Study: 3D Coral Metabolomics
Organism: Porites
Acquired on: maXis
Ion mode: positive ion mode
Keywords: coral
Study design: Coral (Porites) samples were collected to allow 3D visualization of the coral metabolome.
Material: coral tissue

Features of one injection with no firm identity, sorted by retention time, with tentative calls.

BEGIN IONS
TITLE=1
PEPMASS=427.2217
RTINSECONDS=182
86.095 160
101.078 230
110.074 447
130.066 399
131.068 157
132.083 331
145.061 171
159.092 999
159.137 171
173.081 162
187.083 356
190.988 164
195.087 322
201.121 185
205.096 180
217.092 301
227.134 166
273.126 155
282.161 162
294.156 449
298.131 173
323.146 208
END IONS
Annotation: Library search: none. Formula: undetermined. Fragments with one fitting formula: 130.066 C9H8N+. Often a marker: 130.066 (indole methylene); isomers are possible.

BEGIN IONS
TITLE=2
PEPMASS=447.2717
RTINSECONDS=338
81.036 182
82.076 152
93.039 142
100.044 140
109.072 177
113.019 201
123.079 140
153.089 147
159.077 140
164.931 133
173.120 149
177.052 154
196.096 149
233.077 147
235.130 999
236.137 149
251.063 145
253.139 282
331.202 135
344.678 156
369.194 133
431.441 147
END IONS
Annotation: Best ion formula, uncertain: C24H40NaO6+. Some main peaks are unassigned, so the spectrum may be mixed.

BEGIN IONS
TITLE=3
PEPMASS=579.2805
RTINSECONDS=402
95.086 189 C7H11+
115.036 235 C3H8NaO3+
123.045 142
149.019 142
163.004 163 C3H8NaO4S+
175.156 140
231.001 254
301.139 529
302.142 361
303.231 175
305.108 156 C9H21O11+
312.984 161
314.276 233
328.177 144
336.246 156
341.049 193 C9H18NaO10S+
353.267 999
354.272 429
464.294 193
542.257 149
576.369 147
579.279 454 C25H48NaO11S+ (precursor)
END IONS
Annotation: Best ion formula, uncertain: C25H48NaO11S+. (p = 0.58)

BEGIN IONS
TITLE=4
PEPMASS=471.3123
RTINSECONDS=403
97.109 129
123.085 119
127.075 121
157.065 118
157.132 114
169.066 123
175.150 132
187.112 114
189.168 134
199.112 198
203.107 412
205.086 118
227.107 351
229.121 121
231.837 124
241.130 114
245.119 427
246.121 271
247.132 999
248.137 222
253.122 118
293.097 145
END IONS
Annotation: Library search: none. Formula: undetermined.

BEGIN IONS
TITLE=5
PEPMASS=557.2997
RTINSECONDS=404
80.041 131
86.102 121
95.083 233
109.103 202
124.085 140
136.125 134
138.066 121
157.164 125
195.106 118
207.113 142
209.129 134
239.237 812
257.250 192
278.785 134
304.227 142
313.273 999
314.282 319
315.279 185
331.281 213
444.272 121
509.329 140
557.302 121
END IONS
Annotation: A weak lead: SQMG 16:0, C25H48O11S, [M+H]+.

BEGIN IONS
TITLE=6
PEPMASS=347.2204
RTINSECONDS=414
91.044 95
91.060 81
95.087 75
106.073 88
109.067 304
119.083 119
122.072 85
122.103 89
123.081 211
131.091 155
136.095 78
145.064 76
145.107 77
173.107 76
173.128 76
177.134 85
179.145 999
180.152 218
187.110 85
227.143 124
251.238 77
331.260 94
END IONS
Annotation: C21H31O4+; most likely C21H30O4 as [M+H]+. No structure assigned.

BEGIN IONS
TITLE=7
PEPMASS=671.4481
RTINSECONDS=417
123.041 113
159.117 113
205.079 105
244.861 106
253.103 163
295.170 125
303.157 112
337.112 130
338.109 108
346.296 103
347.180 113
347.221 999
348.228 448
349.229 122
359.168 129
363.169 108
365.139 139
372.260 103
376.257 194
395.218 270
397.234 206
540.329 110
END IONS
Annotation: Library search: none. Formula: undetermined. Fragments with one fitting formula: 159.117 C12H15+.

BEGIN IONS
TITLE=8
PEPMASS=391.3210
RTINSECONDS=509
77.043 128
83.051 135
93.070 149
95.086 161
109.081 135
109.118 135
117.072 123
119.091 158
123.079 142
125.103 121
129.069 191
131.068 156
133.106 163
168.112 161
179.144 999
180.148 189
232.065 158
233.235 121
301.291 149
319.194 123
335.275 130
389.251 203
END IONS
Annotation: Best ion formula, uncertain: C25H43O3+. Some main peaks are unassigned, so the spectrum may be mixed.
